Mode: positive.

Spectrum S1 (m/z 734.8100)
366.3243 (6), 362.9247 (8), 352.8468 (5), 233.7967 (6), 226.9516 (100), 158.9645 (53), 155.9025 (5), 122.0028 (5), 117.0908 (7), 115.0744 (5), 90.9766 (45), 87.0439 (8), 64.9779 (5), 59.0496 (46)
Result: Low-mass fragments fit 87.0439 C4H7O2+, 59.0496 C3H7O+. Retention 422 s.

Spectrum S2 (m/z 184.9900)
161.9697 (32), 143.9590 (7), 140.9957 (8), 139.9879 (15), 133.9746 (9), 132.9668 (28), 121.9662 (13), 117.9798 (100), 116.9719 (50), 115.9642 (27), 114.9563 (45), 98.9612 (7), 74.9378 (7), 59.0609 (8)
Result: Likely inorganic or metal-containing ion. Estimated probability 0.80. Retention 423 s.

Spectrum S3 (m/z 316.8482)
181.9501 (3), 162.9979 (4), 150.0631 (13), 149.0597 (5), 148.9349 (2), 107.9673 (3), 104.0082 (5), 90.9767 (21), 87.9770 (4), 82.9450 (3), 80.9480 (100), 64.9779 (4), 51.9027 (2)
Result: Likely inorganic or metal-containing ion. Estimated probability 0.80. Retention 426 s.

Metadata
Organism or sample type: Homo sapiens
Mass spectrometer: Q Exactive
Study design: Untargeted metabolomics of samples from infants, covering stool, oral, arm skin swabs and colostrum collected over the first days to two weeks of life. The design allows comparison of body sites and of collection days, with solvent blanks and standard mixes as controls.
Run details: extract: ethanol-water (9:1); material: arm skin swab; method: C18 reverse phase, positive ESI, Q Exactive; time: day 4
Keywords: SEED, untargeted metabolomics, fecal
